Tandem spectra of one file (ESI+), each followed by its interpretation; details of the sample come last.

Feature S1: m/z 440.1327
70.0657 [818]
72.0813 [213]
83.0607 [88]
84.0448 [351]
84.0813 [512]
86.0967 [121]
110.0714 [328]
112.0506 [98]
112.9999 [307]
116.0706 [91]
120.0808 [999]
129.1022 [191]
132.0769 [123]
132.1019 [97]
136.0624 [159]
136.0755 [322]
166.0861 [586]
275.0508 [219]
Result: Fragments with one fitting formula: 120.0808 C8H10N+, 116.0706 C5H10NO2+, 112.0506 C4H6N3O+, 110.0714 C5H8N3+, 86.0967 C5H12N+, 84.0813 C5H10N+, 84.0448 C4H6NO+, 83.0607 C4H7N2+, 72.0813 C4H10N+, 70.0657 C4H8N+. No confident formula. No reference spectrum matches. Observed at 0.6 min.

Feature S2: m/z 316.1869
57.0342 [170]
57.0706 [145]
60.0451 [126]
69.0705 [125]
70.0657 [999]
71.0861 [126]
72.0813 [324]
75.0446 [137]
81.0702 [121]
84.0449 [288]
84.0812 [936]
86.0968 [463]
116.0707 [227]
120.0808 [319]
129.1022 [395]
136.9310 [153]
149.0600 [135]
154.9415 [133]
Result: Fragments with one fitting formula: 120.0808 C8H10N+, 116.0707 C5H10NO2+, 86.0968 C5H12N+, 84.0812 C5H10N+, 84.0449 C4H6NO+, 81.0702 C6H9+, 75.0446 C3H7O2+, 72.0813 C4H10N+, 71.0861 C5H11+, 70.0657 C4H8N+, 69.0705 C5H9+, 60.0451 C2H6NO+, 57.0706 C4H9+, 57.0342 C3H5O+. Candidate ion formulas, none certain: C14H26N3O5+ (89% of fragment height). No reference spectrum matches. Observed at 0.6 min.

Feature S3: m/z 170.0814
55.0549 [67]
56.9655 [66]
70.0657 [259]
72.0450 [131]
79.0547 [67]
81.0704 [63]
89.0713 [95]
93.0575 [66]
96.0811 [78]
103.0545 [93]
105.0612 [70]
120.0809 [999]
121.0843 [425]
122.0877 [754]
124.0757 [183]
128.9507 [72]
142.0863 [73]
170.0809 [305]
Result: Best ion formula, uncertain: C8H12NO3+. A better scan would help confirm this. Observed at 0.7 min.

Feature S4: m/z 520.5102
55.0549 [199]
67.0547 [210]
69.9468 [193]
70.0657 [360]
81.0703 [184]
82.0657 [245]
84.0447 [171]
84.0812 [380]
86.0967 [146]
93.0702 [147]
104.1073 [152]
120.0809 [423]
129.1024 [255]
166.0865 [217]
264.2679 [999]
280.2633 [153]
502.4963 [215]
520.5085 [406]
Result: Ion C34H66NO2+, likely [M+H-H2O]+ of C34H67NO3; structure open. Estimated probability 0.70. Observed at 0.7 min.
Peaks:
  55.0549: C4H7+
  67.0547: C5H7+
  70.0657: C4H8N+
  81.0703: C6H9+
  82.0657: C5H8N+
  84.0447: C4H6NO+
  84.0812: C5H10N+
  86.0967: C5H12N+
  93.0702: C7H9+
  104.1073: C5H14NO+
  120.0809: C8H10N+
  264.2679: C18H34N+
  280.2633: C18H34NO+
  520.5085: C34H66NO2+ precursor

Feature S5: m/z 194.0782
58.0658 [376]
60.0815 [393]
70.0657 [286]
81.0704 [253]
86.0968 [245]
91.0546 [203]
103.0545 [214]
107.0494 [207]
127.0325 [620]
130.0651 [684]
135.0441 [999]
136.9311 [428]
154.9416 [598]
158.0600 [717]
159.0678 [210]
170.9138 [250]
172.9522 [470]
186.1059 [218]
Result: Ion formula C8H13NNaO3+; adduct and structure open. This ion alone may not settle the call. Observed at 0.7 min.

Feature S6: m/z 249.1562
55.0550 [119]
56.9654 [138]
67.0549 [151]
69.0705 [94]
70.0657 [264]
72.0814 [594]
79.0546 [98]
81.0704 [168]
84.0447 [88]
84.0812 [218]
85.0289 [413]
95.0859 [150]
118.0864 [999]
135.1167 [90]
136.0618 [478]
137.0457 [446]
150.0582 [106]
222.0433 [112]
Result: Best ion formula, uncertain: C12H22N2NaO2+. The call may need more than this one scan. Estimated probability 0.56. Observed at 0.7 min.
Peaks:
  55.0550: C4H7+
  67.0549: C5H7+
  69.0705: C5H9+
  70.0657: C4H8N+
  72.0814: C4H10N+
  79.0546: C6H7+
  81.0704: C6H9+
  84.0447: C4H6NO+
  84.0812: C5H10N+
  85.0289: C4H5O2+
  95.0859: C7H11+
  118.0864: C5H12NO2+
  135.1167: C10H15+

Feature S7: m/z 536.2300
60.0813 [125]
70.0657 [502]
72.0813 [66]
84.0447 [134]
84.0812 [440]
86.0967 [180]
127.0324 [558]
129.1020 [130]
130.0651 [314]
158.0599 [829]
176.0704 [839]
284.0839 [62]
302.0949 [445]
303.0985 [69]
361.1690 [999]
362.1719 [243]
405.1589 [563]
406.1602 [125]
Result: Fragments with one fitting formula: 130.0651 C9H8N+, 86.0967 C5H12N+, 84.0812 C5H10N+, 84.0447 C4H6NO+, 72.0813 C4H10N+, 70.0657 C4H8N+, 60.0813 C3H10N+. No confident formula. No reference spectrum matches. Observed at 0.7 min.

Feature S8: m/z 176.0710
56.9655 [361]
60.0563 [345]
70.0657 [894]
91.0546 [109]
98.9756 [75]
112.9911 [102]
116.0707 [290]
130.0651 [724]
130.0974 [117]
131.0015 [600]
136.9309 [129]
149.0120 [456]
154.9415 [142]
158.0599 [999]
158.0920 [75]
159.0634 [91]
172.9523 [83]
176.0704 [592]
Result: Ion formula C10H10NO2+; adduct and structure open. Observed at 0.8 min.

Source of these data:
Species: Mus musculus
Instrument: Q Exactive Plus
Treatment: benznidazole
Material: large intestine tissue
Time: 10 days of treatment
Health: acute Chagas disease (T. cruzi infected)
Intestine segment position: C
Project: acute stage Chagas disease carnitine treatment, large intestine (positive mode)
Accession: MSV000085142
